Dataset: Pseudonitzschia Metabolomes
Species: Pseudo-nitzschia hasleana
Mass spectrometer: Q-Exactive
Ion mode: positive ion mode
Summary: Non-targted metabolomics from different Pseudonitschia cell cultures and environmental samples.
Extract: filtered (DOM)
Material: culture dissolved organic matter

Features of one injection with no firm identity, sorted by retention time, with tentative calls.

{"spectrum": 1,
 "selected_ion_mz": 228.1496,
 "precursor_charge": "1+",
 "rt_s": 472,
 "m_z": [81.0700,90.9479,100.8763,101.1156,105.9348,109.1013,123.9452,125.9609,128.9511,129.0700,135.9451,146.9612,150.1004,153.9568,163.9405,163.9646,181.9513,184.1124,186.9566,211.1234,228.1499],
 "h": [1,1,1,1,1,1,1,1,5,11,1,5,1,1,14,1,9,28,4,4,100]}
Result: Ion formula probably C14H18N3+.
Structure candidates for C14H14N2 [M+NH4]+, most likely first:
  0.23 CC(C#N)C1CCC(C#N)c2ccccc21
  0.77 other
Annotated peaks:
  129.0700 C10H9+ (loss of C4H9N3)
  184.1124 C13H14N+ (loss of CH4N2)
  211.1234 C14H15N2+ (loss of NH3)
  228.1499 precursor

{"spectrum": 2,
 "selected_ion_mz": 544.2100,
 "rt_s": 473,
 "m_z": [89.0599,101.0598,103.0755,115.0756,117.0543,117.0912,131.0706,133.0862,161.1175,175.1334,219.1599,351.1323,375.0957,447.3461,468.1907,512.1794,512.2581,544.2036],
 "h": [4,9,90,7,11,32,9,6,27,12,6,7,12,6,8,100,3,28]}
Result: Low-mass fragments fit 161.1175 C8H17O3+, 133.0862 C6H13O3+, 131.0706 C6H11O3+, 117.0912 C6H13O2+, 117.0543 C5H9O3+, 115.0756 C6H11O2+, 103.0755 C5H11O2+, 101.0598 C5H9O2+.

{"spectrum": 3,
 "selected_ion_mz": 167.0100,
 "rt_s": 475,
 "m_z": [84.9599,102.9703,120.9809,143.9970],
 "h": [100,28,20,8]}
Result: Probably not a sample metabolite as such: calcium adduct ion, CaC3H8N2O2Na+.

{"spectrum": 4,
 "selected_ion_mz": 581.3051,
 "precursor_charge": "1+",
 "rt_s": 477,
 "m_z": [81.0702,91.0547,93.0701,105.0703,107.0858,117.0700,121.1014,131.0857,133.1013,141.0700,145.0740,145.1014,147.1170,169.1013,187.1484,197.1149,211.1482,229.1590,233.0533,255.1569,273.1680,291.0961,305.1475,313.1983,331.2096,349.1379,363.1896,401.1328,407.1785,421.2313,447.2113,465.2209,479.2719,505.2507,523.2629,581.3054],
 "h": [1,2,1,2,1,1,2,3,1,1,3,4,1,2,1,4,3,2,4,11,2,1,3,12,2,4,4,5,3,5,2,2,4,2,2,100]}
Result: C27H46N2NaO10+; most likely C27H46N2O10 as [M+Na]+. No structure assigned. This scan alone may not settle the call.
Annotated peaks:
  81.0702 C6H9+
  91.0547 C7H7+
  93.0701 C7H9+
  105.0703 C8H9+
  107.0858 C8H11+
  117.0700 C9H9+
  121.1014 C9H13+
  131.0857 C10H11+
  133.1013 C10H13+
  141.0700 C11H9+
  145.0740 C7H10N2Na+
  145.1014 C11H13+
  147.1170 C11H15+
  169.1013 C13H13+
  187.1484 C14H19+
  197.1149 C9H18NaO3+
  211.1482 C16H19+
  229.1590 C16H21O+
  233.0533 C9H10N2NaO4+
  255.1569 C12H24NaO4+
  273.1680 C12H26NaO5+
  291.0961 C12H16N2NaO5+
  305.1475 C14H22N2NaO4+
  331.2096 C15H32NaO6+
  349.1379 C15H22N2NaO6+
  363.1896 C17H28N2NaO5+
  401.1328 C17H23NO10+•
  407.1785 C18H28N2NaO7+ (loss of C9H18O3)
  421.2313 C20H34N2NaO6+ (loss of C7H12O4)
  447.2113 C21H32N2NaO7+ (loss of C6H14O3)
  465.2209 C21H34N2NaO8+ (loss of C6H12O2)
  479.2719 C23H40N2NaO7+ (loss of C4H6O3)
  505.2507 C24H38N2NaO8+ (loss of C3H8O2)
  523.2629 C24H40N2NaO9+ (loss of C3H6O)
  581.3054 precursor

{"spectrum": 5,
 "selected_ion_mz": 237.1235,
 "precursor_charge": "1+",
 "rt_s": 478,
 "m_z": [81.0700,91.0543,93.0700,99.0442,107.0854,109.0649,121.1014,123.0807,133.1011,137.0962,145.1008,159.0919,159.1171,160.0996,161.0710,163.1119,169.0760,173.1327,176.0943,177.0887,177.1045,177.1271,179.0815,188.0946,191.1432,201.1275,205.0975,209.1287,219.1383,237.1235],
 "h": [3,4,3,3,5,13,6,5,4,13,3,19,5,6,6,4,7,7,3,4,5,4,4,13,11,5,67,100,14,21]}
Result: C12H17N2O3+; most likely C12H16N2O3 as [M+H]+. No structure assigned.
Structure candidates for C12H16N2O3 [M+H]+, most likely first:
  0.07 COCCN(C)c1ccc2c(c1)NC(=O)C2O
  0.03 8-methoxy-4-(2-methoxyethyl)-1,3-dihydroquinoxalin-2-one, COCCN1CC(=O)Nc2c(OC)cccc21
  0.90 other
Annotated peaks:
  107.0854 C8H11+ (loss of C4H6N2O3)
  109.0649 C7H9O+ (loss of C5H8N2O2)
  121.1014 C9H13+ (loss of C3H4N2O3)
  123.0807 C8H11O+ (loss of C4H6N2O2)
  137.0962 C9H13O+ (loss of C3H4N2O2)
  159.0919 C10H11N2+ (loss of C2H6O3)
  161.0710 C9H9N2O+ (loss of C3H8O2)
  163.1119 C11H15O+ (loss of CH2N2O2)
  169.0760 C11H9N2+ (loss of CH8O3)
  188.0946 C11H12N2O+•
  205.0975 C11H13N2O2+ (loss of CH4O)
  209.1287 C11H17N2O2+ (loss of CO)
  237.1235 precursor

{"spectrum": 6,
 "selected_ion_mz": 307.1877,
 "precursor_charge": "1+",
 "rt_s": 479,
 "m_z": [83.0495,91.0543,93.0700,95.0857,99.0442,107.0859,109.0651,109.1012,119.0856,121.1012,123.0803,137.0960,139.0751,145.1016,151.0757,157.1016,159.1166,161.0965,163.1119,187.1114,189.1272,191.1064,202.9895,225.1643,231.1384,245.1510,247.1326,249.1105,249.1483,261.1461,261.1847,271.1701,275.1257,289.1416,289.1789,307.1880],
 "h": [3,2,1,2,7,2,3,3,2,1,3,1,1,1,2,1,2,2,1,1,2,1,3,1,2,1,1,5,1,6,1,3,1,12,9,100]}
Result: Mass differences fit C2H6O to 261.1461. Low-mass fragments fit 137.0960 C9H13O+, 123.0803 C8H11O+, 121.1012 C9H13+, 109.1012 C8H13+, 109.0651 C7H9O+, 107.0859 C8H11+, 99.0442 C5H7O2+, 95.0857 C7H11+, 93.0700 C7H9+, 91.0543 C7H7+, 83.0495 C5H7O+.

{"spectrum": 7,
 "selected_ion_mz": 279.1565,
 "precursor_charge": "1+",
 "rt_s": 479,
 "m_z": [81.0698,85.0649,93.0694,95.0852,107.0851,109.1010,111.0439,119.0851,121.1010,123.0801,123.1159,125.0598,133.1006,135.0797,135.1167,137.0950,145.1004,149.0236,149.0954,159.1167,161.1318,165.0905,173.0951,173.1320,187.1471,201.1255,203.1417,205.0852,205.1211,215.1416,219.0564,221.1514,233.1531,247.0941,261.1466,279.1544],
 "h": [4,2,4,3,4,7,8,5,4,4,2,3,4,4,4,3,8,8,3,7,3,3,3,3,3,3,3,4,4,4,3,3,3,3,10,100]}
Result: Mass differences fit H2O to 261.1466, CH2O2 + H2O to 215.1416. Low-mass fragments fit 135.1167 C10H15+, 125.0598 C7H9O2+, 121.1010 C9H13+, 111.0439 C6H7O2+, 109.1010 C8H13+, 107.0851 C8H11+, 95.0852 C7H11+, 93.0694 C7H9+, 85.0649 C5H9O+, 81.0698 C6H9+. Formula candidates: C14H24NaO4+ (score 0.15, explains 68%).

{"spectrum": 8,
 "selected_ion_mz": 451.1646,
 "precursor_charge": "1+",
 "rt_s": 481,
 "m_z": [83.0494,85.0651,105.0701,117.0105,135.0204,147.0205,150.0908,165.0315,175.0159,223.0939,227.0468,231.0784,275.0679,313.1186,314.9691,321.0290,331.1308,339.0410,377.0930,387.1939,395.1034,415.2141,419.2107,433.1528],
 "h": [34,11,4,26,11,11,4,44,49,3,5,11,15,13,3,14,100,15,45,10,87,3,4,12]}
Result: Ion formula probably C19H33O8P2+.
Annotated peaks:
  83.0494 C5H7O+
  85.0651 C5H9O+
  135.0204 C4H8O3P+
  147.0205 C5H8O3P+
  165.0315 C5H10O4P+
  175.0159 C6H8O4P+
  227.0468 C10H12O4P+
  231.0784 C10H16O4P+
  321.0290 C11H15O7P2+ (loss of C8H18O)
  377.0930 C15H23O7P2+ (loss of C4H10O)
  395.1034 C15H25O8P2+ (loss of C4H8)
  433.1528 C19H31O7P2+ (loss of H2O)

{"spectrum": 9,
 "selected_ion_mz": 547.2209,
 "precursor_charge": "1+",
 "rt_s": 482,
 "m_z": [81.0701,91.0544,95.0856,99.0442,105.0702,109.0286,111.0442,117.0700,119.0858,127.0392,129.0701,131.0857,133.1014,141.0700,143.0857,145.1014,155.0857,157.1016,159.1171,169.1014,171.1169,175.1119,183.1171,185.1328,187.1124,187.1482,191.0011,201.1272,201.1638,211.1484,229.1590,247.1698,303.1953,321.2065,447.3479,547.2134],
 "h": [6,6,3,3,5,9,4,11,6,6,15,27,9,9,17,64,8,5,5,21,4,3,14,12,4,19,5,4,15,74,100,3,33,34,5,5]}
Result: Tentatively the lipid SQMG 16:5 (C25H38O11S, [M+H]+).
Annotated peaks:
  81.0701 C6H9+
  91.0544 C7H7+
  105.0702 C8H9+
  109.0286 C6H5O2+
  117.0700 C9H9+
  119.0858 C9H11+
  127.0392 C6H7O3+
  129.0701 C10H9+
  131.0857 C10H11+
  133.1014 C10H13+
  141.0700 C11H9+
  143.0857 C11H11+
  145.1014 C11H13+
  155.0857 C12H11+
  157.1016 C12H13+
  159.1171 C12H15+
  169.1014 C13H13+
  183.1171 C14H15+
  185.1328 C14H17+
  187.1124 C13H15O+
  187.1482 C14H19+
  191.0011 C6H7O5S+
  201.1272 C14H17O+
  201.1638 C15H21+
  211.1484 C16H19+
  229.1590 C16H21O+
  303.1953 C19H27O3+
  321.2065 C19H29O4+

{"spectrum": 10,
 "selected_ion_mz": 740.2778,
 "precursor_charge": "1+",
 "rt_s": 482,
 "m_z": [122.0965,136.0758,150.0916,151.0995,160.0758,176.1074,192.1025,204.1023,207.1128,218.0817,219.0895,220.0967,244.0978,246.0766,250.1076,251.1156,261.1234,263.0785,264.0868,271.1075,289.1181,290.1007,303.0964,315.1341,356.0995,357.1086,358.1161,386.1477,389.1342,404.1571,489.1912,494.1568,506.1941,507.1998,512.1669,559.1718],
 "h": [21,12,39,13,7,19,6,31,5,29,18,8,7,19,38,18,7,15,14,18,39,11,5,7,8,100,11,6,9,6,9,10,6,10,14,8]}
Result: Low-mass fragments fit 150.0916 C9H12NO+, 136.0758 C8H10NO+, 122.0965 C8H12N+.

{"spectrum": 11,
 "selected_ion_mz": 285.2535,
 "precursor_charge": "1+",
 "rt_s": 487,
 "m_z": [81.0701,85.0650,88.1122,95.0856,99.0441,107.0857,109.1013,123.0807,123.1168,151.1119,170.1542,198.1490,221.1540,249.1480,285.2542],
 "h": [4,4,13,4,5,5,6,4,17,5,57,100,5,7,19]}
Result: [M+H]+ of C16H32N2O2; best candidate, uncertain: N,N'-dipentylhexanediamide, CCCCCNC(=O)CCCCC(=O)NCCCCC. Class: Fatty Acyls.
Structure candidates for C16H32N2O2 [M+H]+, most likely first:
  0.55 N,N'-dipentylhexanediamide, CCCCCNC(=O)CCCCC(=O)NCCCCC
  0.06 N,N'-bis(3-methylbutyl)hexanediamide, CC(C)CCNC(=O)CCCCC(=O)NCCC(C)C
  0.39 other
Annotated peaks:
  81.0701 C6H9+
  88.1122 C5H14N+ (loss of C11H19NO2)
  99.0441 C5H7O2+ (loss of C11H26N2)
  107.0857 C8H11+ (loss of C8H22N2O2)
  109.1013 C8H13+ (loss of C8H20N2O2)
  123.1168 C9H15+ (loss of C7H18N2O2)
  151.1119 C10H15O+ (loss of C6H18N2O)
  170.1542 C10H20NO+ (loss of C6H13NO)
  198.1490 C11H20NO2+ (loss of C5H13N)
  285.2542 precursor

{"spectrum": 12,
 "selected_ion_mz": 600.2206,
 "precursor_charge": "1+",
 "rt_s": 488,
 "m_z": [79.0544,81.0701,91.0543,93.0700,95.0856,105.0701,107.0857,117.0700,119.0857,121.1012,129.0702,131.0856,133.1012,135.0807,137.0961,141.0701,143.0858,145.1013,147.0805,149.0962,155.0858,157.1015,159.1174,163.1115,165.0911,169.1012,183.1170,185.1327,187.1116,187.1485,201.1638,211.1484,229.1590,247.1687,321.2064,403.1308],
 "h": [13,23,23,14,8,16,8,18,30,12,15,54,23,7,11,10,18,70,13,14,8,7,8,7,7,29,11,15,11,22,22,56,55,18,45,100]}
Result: Low-mass fragments fit 169.1012 C13H13+, 159.1174 C12H15+, 157.1015 C12H13+, 155.0858 C12H11+, 149.0962 C10H13O+, 145.1013 C11H13+, 143.0858 C11H11+, 141.0701 C11H9+, 137.0961 C9H13O+, 135.0807 C9H11O+, 133.1012 C10H13+, 131.0856 C10H11+, 129.0702 C10H9+, 121.1012 C9H13+, 119.0857 C9H11+, 117.0700 C9H9+, 107.0857 C8H11+, 105.0701 C8H9+, 95.0856 C7H11+, 93.0700 C7H9+, 91.0543 C7H7+, 81.0701 C6H9+, 79.0544 C6H7+. Commonly read as 91.0543 (benzyl or tropylium), though other structures fit. Formula candidates: C32H35NNaO9+ (score 0.24, explains 100%).

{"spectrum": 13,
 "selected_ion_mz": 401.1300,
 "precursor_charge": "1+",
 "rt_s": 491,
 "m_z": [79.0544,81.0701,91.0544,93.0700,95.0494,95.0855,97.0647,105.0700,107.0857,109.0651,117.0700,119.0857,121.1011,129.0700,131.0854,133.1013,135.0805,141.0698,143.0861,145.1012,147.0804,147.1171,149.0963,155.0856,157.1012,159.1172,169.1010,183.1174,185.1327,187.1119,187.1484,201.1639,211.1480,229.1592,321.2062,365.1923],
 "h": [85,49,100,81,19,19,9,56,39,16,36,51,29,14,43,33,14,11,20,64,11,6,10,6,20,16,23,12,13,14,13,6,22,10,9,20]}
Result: Low-mass fragments fit 169.1010 C13H13+, 159.1172 C12H15+, 157.1012 C12H13+, 155.0856 C12H11+, 149.0963 C10H13O+, 147.1171 C11H15+, 145.1012 C11H13+, 143.0861 C11H11+, 141.0698 C11H9+, 135.0805 C9H11O+, 133.1013 C10H13+, 131.0854 C10H11+, 129.0700 C10H9+, 121.1011 C9H13+, 119.0857 C9H11+, 117.0700 C9H9+, 109.0651 C7H9O+, 107.0857 C8H11+, 105.0700 C8H9+, 97.0647 C6H9O+, 95.0855 C7H11+, 95.0494 C6H7O+, 93.0700 C7H9+, 91.0544 C7H7+, 81.0701 C6H9+, 79.0544 C6H7+. Commonly read as 91.0544 (benzyl or tropylium), though other structures fit. Formula candidates: C26H22ClO2+ (score 0.43, explains 96%); C14H25O13+ (score 0.39, explains 93%).

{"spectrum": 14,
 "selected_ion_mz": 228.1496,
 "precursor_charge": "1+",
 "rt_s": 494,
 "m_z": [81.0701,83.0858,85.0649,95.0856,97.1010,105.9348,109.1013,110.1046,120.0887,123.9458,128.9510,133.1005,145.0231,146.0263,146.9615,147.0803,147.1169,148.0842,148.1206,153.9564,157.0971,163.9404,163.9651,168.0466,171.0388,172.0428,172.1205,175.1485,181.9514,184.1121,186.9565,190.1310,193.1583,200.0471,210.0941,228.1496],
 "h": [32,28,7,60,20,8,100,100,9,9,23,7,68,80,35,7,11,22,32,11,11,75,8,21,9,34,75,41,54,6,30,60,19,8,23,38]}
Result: Ion formula probably C14H18N3+. This scan alone may not settle the call. Much of the strong signal is not assigned to this ion.

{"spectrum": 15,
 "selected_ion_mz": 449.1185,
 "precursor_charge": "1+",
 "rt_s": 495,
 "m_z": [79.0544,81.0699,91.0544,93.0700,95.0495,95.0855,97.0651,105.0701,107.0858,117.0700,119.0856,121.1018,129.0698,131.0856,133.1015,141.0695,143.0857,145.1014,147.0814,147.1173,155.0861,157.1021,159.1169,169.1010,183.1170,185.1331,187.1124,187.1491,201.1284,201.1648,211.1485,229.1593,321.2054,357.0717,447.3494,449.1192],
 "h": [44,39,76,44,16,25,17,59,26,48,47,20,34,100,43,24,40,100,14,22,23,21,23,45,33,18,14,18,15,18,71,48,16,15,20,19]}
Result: Low-mass fragments fit 169.1010 C13H13+, 159.1169 C12H15+, 155.0861 C12H11+, 147.1173 C11H15+, 145.1014 C11H13+, 143.0857 C11H11+, 141.0695 C11H9+, 133.1015 C10H13+, 131.0856 C10H11+, 129.0698 C10H9+, 121.1018 C9H13+, 119.0856 C9H11+, 117.0700 C9H9+, 107.0858 C8H11+, 105.0701 C8H9+, 97.0651 C6H9O+, 95.0855 C7H11+, 95.0495 C6H7O+, 93.0700 C7H9+, 91.0544 C7H7+, 81.0699 C6H9+, 79.0544 C6H7+. Commonly read as 91.0544 (benzyl or tropylium), though other structures fit. Formula candidates: C20H21N2O10+ (score 0.32, explains 100%); C16H27NaO11P+ (score 0.22, explains 100%).

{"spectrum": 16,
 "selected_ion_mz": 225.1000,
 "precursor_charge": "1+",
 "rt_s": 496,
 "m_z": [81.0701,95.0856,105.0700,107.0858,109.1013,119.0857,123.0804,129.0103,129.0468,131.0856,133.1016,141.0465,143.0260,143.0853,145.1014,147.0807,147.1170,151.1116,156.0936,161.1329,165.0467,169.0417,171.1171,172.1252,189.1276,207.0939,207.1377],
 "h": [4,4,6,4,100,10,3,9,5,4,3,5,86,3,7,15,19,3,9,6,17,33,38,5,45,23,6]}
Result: Low-mass fragments fit 145.1014 C11H13+, 119.0857 C9H11+, 109.1013 C8H13+, 105.0700 C8H9+.
